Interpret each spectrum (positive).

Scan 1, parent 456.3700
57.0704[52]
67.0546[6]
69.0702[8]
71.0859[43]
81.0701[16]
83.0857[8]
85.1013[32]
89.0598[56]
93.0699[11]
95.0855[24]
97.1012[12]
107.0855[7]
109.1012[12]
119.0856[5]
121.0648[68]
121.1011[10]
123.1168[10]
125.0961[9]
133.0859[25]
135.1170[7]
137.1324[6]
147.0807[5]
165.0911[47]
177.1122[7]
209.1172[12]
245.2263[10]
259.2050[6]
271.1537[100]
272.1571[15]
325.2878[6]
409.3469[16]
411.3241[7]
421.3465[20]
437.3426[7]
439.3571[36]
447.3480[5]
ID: Low-mass fragments fit 137.1324 C10H17+, 135.1170 C10H15+, 123.1168 C9H15+, 121.1011 C9H13+, 119.0856 C9H11+, 109.1012 C8H13+, 107.0855 C8H11+, 97.1012 C7H13+, 95.0855 C7H11+, 93.0699 C7H9+, 89.0598 C4H9O2+, 85.1013 C6H13+, 83.0857 C6H11+, 81.0701 C6H9+, 71.0859 C5H11+, 69.0702 C5H9+, 67.0546 C5H7+, 57.0704 C4H9+. RT = 5.0 min

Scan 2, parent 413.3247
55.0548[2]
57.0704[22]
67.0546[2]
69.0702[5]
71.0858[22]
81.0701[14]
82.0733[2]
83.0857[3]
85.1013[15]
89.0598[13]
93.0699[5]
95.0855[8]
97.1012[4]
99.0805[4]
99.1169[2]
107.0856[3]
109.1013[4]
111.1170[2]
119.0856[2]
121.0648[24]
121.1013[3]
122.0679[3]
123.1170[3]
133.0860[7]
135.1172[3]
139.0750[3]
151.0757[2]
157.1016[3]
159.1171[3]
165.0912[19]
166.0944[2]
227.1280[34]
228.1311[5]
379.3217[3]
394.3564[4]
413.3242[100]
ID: Tentative composition C22H46NaO5+. This ion alone may not settle the call. Confidence 0.90. RT = 5.0 min.
Fragment ions: 55.0548: C4H7+; 57.0704: C4H9+; 67.0546: C5H7+; 69.0702: C5H9+; 71.0858: C5H11+; 81.0701: C6H9+; 83.0857: C6H11+; 85.1013: C6H13+; 93.0699: C7H9+; 95.0855: C7H11+; 97.1012: C7H13+; 99.0805: C6H11O+; 99.1169: C7H15+; 107.0856: C8H11+; 109.1013: C8H13+; 111.1170: C8H15+; 119.0856: C9H11+; 121.0648: C8H9O+; 121.1013: C9H13+; 123.1170: C9H15+; 135.1172: C10H15+; 139.0750: C8H11O2+; 159.1171: C12H15+; 413.3242: precursor

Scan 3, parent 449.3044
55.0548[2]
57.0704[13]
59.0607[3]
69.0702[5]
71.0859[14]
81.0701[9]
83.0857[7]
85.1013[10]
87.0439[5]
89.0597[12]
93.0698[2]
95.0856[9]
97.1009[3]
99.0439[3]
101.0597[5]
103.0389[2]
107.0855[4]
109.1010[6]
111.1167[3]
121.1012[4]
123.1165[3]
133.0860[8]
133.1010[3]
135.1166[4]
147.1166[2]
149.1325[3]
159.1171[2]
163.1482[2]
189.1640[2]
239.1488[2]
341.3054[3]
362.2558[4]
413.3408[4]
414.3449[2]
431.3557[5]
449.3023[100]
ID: C28H42NaO3+; most likely C28H42O3 as [M+Na]+. No structure assigned. This ion alone may not settle the call. Confidence 0.90. RT = 5.1 min.
Fragment ions: 55.0548: C4H7+; 57.0704: C4H9+; 69.0702: C5H9+; 71.0859: C5H11+; 81.0701: C6H9+; 83.0857: C6H11+; 85.1013: C6H13+; 87.0439: C4H7O2+; 93.0698: C7H9+; 95.0856: C7H11+; 97.1009: C7H13+; 99.0439: C5H7O2+; 101.0597: C5H9O2+; 103.0389: C4H7O3+; 107.0855: C8H11+; 109.1010: C8H13+; 111.1167: C8H15+; 121.1012: C9H13+; 123.1165: C9H15+; 133.1010: C10H13+; 135.1166: C10H15+; 147.1166: C11H15+; 149.1325: C11H17+; 159.1171: C12H15+; 163.1482: C12H19+; 189.1640: C14H21+; 449.3023: precursor

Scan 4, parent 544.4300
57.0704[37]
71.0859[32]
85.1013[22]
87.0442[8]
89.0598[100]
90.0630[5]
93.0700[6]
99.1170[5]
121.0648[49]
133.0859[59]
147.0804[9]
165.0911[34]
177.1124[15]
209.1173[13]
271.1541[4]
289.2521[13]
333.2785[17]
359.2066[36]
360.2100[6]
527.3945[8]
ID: Tentative formulas, best first: C29H58N3O6+ (score 0.10, explains 90%). Low-mass fragments fit 93.0700 C7H9+, 89.0598 C4H9O2+, 87.0442 C4H7O2+, 85.1013 C6H13+, 71.0859 C5H11+, 57.0704 C4H9+. RT = 5.0 min

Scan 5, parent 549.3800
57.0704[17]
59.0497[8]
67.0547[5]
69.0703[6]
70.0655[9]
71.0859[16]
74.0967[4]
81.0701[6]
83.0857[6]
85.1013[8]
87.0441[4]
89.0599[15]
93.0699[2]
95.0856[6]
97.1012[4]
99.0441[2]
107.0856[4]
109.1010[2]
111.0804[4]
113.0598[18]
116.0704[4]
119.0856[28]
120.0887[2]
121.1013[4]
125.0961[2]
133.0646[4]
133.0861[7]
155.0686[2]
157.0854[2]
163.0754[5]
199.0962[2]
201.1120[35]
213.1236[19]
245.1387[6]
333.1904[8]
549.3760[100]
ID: Low-mass fragments fit 121.1013 C9H13+, 119.0856 C9H11+, 116.0704 C5H10NO2+, 109.1010 C8H13+, 107.0856 C8H11+, 97.1012 C7H13+, 95.0856 C7H11+, 93.0699 C7H9+, 89.0599 C4H9O2+, 87.0441 C4H7O2+, 85.1013 C6H13+, 83.0857 C6H11+, 81.0701 C6H9+, 74.0967 C4H12N+, 71.0859 C5H11+, 70.0655 C4H8N+, 69.0703 C5H9+, 67.0547 C5H7+, 59.0497 C3H7O+, 57.0704 C4H9+. RT = 5.1 min

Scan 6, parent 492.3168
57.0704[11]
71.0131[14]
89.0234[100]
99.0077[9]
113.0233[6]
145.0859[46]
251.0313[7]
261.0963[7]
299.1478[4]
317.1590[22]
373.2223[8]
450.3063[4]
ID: C24H46NO9+; most likely C24H42O9 as [M+NH4]+. No structure assigned. Confidence 0.89. RT = 5.0 min.
Chance of each structure for C24H42O9 [M+NH4]+: CCCCOC(=O)CC(OC(CC(=O)OCCCC)C(=O)OCCCC)C(=O)OCCCC (in silico) (0.11); other (0.89)
Fragment ions: 57.0704: C4H9+; 71.0131: C3H3O2+; 89.0234: C3H5O3+; 99.0077: C4H3O3+; 113.0233: C5H5O3+; 145.0859: C7H13O3+; 261.0963: C11H17O7+; 317.1590: C15H25O7+; 373.2223: C19H33O7+; 450.3063: C22H44NO8+ (C2H2O lost)

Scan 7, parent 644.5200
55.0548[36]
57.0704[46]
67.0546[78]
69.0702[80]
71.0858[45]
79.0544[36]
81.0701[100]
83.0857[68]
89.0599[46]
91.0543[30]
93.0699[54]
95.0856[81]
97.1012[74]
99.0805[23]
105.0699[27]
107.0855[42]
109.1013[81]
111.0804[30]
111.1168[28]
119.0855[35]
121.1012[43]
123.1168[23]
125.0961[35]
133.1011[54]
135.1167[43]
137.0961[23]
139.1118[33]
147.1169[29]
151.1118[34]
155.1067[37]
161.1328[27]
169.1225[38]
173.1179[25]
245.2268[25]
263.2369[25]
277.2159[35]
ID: Low-mass fragments fit 161.1328 C12H17+, 147.1169 C11H15+, 135.1167 C10H15+, 133.1011 C10H13+, 123.1168 C9H15+, 121.1012 C9H13+, 119.0855 C9H11+, 111.1168 C8H15+, 109.1013 C8H13+, 107.0855 C8H11+, 105.0699 C8H9+, 97.1012 C7H13+, 95.0856 C7H11+, 93.0699 C7H9+, 91.0543 C7H7+, 89.0599 C4H9O2+, 83.0857 C6H11+, 81.0701 C6H9+, 79.0544 C6H7+, 71.0858 C5H11+, 69.0702 C5H9+, 67.0546 C5H7+, 57.0704 C4H9+, 55.0548 C4H7+. RT = 5.1 min

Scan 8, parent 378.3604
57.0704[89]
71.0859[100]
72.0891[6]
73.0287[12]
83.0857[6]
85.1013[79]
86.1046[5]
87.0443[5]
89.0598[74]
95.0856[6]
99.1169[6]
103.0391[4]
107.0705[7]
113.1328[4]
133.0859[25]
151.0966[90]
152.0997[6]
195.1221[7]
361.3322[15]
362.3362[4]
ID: [M+NH4]+ of C21H44O4; a weak lead is 2-[2-(2-pentadecoxyethoxy)ethoxy]ethanol, CCCCCCCCCCCCCCCOCCOCCOCCO or something close to it. A better scan would help confirm this. Confidence 0.51. RT = 5.0 min.
Chance of each structure for C21H44O4 [M+NH4]+: 2-[2-(2-pentadecoxyethoxy)ethoxy]ethanol, CCCCCCCCCCCCCCCOCCOCCOCCO (0.51); other (0.49)
Fragment ions: 57.0704: C4H9+; 71.0859: C5H11+; 73.0287: C3H5O2+; 83.0857: C6H11+; 85.1013: C6H13+; 87.0443: C4H7O2+; 95.0856: C7H11+; 99.1169: C7H15+; 103.0391: C4H7O3+; 107.0705: C4H11O3+; 113.1328: C8H17+; 151.0966: C6H15O4+; 361.3322: C21H45O4+ (NH3 lost)

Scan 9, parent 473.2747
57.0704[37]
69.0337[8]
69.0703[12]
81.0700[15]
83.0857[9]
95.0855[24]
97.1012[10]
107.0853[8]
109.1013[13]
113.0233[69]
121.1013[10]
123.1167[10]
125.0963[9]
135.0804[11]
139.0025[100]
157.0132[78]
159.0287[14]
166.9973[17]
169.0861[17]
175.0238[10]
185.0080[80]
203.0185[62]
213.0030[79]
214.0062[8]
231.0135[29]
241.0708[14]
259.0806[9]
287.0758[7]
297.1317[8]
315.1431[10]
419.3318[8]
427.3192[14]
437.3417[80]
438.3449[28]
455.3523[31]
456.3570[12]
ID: C24H41O9+; most likely C24H40O9 as [M+H]+. No structure assigned. Confidence 0.81. RT = 5.0 min.
Fragment ions: 57.0704: C4H9+; 69.0337: C4H5O+; 69.0703: C5H9+; 81.0700: C6H9+; 83.0857: C6H11+; 95.0855: C7H11+; 97.1012: C7H13+; 107.0853: C8H11+; 109.1013: C8H13+; 113.0233: C5H5O3+; 121.1013: C9H13+; 123.1167: C9H15+; 125.0963: C8H13O+; 135.0804: C9H11O+; 157.0132: C6H5O5+; 159.0287: C6H7O5+; 169.0861: C9H13O3+; 175.0238: C6H7O6+; 185.0080: C7H5O6+; 203.0185: C7H7O7+; 213.0030: C8H5O7+; 231.0135: C8H7O8+; 241.0708: C11H13O6+; 259.0806: C11H15O7+; 287.0758: C12H15O8+; 297.1317: C15H21O6+; 315.1431: C15H23O7+

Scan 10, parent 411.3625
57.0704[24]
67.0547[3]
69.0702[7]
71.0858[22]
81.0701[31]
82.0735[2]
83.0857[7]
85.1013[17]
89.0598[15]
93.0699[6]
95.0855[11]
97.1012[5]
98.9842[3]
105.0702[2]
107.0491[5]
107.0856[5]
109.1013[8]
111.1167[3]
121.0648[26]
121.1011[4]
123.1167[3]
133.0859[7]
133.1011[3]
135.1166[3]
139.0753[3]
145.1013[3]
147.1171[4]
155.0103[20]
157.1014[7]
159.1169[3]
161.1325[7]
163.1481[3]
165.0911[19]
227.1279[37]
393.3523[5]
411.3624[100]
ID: Tentative composition C29H47O+. Confidence 0.54. RT = 5.1 min.
Chance of each structure for C29H46O [M+H]+: Stigmasta-3,5-dien-7-one, CCC(CCC(C)C1CCC2C3C(=O)C=C4C=CCCC4(C)C3CCC12C)C(C)C (0.34); CCC(CCC(C)C1CCC2C3=CC=C4CC(O)C=CC4(C)C3CCC21C)C(C)C (0.04); other (0.62)
Fragment ions: 57.0704: C4H9+; 67.0547: C5H7+; 69.0702: C5H9+; 71.0858: C5H11+; 81.0701: C6H9+; 83.0857: C6H11+; 85.1013: C6H13+; 93.0699: C7H9+; 95.0855: C7H11+; 97.1012: C7H13+; 105.0702: C8H9+; 107.0491: C7H7O+; 107.0856: C8H11+; 109.1013: C8H13+; 111.1167: C8H15+; 121.0648: C8H9O+; 121.1011: C9H13+; 123.1167: C9H15+; 133.1011: C10H13+; 135.1166: C10H15+; 145.1013: C11H13+; 147.1171: C11H15+; 157.1014: C12H13+; 159.1169: C12H15+; 161.1325: C12H17+; 163.1481: C12H19+; 393.3523: C29H45+ (H2O lost); 411.3624: precursor

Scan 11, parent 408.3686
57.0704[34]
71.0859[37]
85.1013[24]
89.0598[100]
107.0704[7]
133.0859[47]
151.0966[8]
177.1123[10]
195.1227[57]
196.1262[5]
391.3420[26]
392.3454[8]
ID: [M+NH4]+ of C22H46O5; a weak lead is 2-[2-[2-(2-tetradecoxyethoxy)ethoxy]ethoxy]ethanol, CCCCCCCCCCCCCCOCCOCCOCCOCCO or something close to it. Class: Organooxygen compounds. Confidence 0.69. RT = 5.0 min.
Chance of each structure for C22H46O5 [M+NH4]+: 2-[2-[2-(2-tetradecoxyethoxy)ethoxy]ethoxy]ethanol, CCCCCCCCCCCCCCOCCOCCOCCOCCO (0.69); other (0.31)
Fragment ions: 57.0704: C4H9+; 71.0859: C5H11+; 85.1013: C6H13+; 107.0704: C4H11O3+; 151.0966: C6H15O4+; 195.1227: C8H19O5+; 391.3420: C22H47O5+ (NH3 lost)

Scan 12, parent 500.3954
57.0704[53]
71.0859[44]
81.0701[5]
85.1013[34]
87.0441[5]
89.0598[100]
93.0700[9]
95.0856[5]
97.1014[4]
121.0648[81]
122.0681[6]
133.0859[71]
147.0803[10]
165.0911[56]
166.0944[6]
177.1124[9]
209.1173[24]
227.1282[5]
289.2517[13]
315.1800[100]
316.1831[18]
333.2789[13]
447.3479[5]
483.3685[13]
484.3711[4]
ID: [M+NH4]+ of C28H50O6; a weak lead is CCCCCCCCCCCCc1ccc(OCCOCCOCCOCCOCCO)cc1 or something close to it. Confidence 0.51. RT = 5.0 min.
Chance of each structure for C28H50O6 [M+NH4]+: CCCCCCCCCCCCc1ccc(OCCOCCOCCOCCOCCO)cc1 (0.17); CCCCCCCCCC(C)(C)c1ccc(OCCOCCOCCOCCOCCO)cc1 (in silico) (0.05); other (0.78)
Fragment ions: 57.0704: C4H9+; 71.0859: C5H11+; 81.0701: C6H9+; 85.1013: C6H13+; 87.0441: C4H7O2+; 93.0700: C7H9+; 95.0856: C7H11+; 97.1014: C7H13+; 121.0648: C8H9O+; 147.0803: C10H11O+; 165.0911: C10H13O2+; 209.1173: C12H17O3+; 227.1282: C12H19O4+; 315.1800: C16H27O6+; 447.3479: C28H47O4+ (2 H2O + NH3 lost); 483.3685: C28H51O6+ (NH3 lost)

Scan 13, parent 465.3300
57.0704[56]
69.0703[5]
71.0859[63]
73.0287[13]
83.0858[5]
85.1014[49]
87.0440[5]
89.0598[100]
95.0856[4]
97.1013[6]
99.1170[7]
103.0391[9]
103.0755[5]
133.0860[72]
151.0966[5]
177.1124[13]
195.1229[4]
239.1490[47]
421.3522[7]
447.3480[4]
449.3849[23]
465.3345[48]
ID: Low-mass fragments fit 103.0391 C4H7O3+, 99.1170 C7H15+, 97.1013 C7H13+, 89.0598 C4H9O2+, 87.0440 C4H7O2+, 85.1014 C6H13+, 83.0858 C6H11+, 73.0287 C3H5O2+, 71.0859 C5H11+, 69.0703 C5H9+, 57.0704 C4H9+. RT = 5.0 min

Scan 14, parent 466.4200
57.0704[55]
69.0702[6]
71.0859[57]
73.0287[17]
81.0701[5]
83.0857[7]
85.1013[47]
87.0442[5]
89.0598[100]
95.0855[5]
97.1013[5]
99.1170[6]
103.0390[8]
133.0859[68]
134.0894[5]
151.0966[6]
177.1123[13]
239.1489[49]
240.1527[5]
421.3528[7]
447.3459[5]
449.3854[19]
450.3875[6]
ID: Low-mass fragments fit 103.0390 C4H7O3+, 99.1170 C7H15+, 95.0855 C7H11+, 89.0598 C4H9O2+, 85.1013 C6H13+, 83.0857 C6H11+, 73.0287 C3H5O2+, 71.0859 C5H11+, 69.0702 C5H9+, 57.0704 C4H9+. RT = 5.0 min

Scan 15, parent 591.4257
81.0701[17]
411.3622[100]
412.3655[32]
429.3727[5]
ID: [M+H]+ of C35H58O7; a weak lead is CCC(CCC(C)C1CCC2C3C(=O)C=C4CC(OC5OC(CO)C(O)C(O)C5O)CCC4(C)C3CCC12C)C(C)C or something close to it. Class: Steroids and steroid derivatives. Confidence 0.67. RT = 5.1 min.
Chance of each structure for C35H58O7 [M+H]+: CCC(CCC(C)C1CCC2C3C(=O)C=C4CC(OC5OC(CO)C(O)C(O)C5O)CCC4(C)C3CCC12C)C(C)C (0.67); other (0.33)
Fragment ions: 81.0701: C6H9+; 411.3622: C29H47O+; 429.3727: C29H49O2+

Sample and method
Sample origin: Homo sapiens
Instrument: Q Exactive
Run details: time: day 5; material: feces; extract: ethanol-water (9:1); method: C18 reverse phase, positive ESI, Q Exactive
Tags: SEED, untargeted metabolomics, fecal
